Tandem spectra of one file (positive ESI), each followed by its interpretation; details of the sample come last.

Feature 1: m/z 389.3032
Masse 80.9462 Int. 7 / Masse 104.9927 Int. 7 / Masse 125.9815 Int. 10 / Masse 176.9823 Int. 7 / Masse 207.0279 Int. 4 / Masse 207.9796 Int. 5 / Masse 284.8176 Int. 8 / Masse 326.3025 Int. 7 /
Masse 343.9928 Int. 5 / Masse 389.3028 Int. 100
Best ion formula, uncertain: C25H41O3+. Another ion of the same compound would help confirm this. RT 5.5 min.

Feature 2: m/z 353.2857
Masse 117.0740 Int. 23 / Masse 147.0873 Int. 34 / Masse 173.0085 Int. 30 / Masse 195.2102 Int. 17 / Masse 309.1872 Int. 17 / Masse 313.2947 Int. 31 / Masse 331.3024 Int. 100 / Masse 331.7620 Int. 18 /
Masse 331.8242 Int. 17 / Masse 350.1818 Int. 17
No formula scored well. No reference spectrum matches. RT 5.4 min.

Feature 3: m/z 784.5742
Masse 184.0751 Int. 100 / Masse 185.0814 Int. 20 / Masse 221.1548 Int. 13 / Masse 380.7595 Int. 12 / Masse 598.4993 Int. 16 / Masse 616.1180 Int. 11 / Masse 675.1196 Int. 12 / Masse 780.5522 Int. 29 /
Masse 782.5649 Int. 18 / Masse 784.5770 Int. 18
Best ion formula, uncertain: C44H83NO6PS+. A better scan would help confirm this. RT 5.8 min.

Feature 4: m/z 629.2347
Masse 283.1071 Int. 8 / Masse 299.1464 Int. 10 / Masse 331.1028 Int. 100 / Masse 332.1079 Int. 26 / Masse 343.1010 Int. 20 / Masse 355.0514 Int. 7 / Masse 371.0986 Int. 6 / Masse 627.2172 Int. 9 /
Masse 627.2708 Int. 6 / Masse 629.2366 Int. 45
Tentative formulas, best first: C29H42O13P+, score 0.08. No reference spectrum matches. RT 5.8 min.

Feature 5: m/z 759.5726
Masse 184.0727 Int. 100 C5H15NO4P+ / Masse 184.8900 Int. 7 / Masse 312.7795 Int. 7 / Masse 329.1159 Int. 7 / Masse 389.9984 Int. 8 / Masse 404.7107 Int. 7 / Masse 443.0107 Int. 7 / Masse 675.5945 Int. 8 /
Masse 731.0627 Int. 7 / Masse 759.5739 Int. 19 precursor
Best ion formula, uncertain: C41H80N2O8P+. RT 5.4 min.

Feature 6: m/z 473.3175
Masse 80.9490 Int. 24 / Masse 117.9593 Int. 11 / Masse 173.0147 Int. 10 / Masse 223.1130 Int. 13 / Masse 284.8209 Int. 11 / Masse 305.1323 Int. 21 C17H22O3P+ / Masse 361.1948 Int. 100 C21H30O3P+ / Masse 417.1954 Int. 10 /
Masse 417.2553 Int. 46 C25H38O3P+ loss of C4H8 / Masse 473.3170 Int. 48 precursor
C29H46O3P+; most likely C29H45O3P as [M+H]+. No structure assigned. Class: Benzene and substituted derivatives. A better scan would help confirm this. RT 5.9 min.
Possible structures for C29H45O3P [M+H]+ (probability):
- CC(C)(C)c1ccc(OP(C)(=O)Oc2ccc(C(C)(C)C)cc2C(C)(C)C)c(C(C)(C)C)c1 0.22
- bis(2,4-ditert-butylphenyl) methyl phosphite, COP(Oc1ccc(C(C)(C)C)cc1C(C)(C)C)Oc1ccc(C(C)(C)C)cc1C(C)(C)C 0.12
- Cc1cc(C(C)(C)C)c(OP(O)Oc2ccc(C(C)(C)C)cc2C(C)(C)C)c(C(C)(C)C)c1 0.10
- none of these 0.56

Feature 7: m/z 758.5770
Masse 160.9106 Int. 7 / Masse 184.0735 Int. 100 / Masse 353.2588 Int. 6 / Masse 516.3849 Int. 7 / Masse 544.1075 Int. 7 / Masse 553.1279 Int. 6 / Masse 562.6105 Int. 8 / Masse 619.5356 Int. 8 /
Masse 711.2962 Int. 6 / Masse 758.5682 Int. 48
Probably PC 34:2, C42H80NO8P, as [M+H]+. A better scan would help confirm this. RT 5.5 min.

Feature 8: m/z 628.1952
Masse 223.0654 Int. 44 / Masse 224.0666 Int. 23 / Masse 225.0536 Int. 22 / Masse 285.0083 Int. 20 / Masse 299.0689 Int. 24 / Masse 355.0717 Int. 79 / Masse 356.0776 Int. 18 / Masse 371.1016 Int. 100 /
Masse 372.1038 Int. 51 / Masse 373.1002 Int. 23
Likely siloxane background ion. RT 5.7 min.

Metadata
Organism or sample type: Homo sapiens
Acquired on: maXis
Preparation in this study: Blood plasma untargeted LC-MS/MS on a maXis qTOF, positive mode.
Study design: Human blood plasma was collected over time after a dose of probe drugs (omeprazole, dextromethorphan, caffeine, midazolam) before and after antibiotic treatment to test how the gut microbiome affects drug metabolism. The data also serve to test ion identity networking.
Material: blood plasma
Treatment: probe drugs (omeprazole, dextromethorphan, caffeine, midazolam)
Time: 360 min after dosing
Method: LC-MS/MS positive mode maXis
Clinical group: before antibiotics
Title: INN - Drug Metabolism Blood
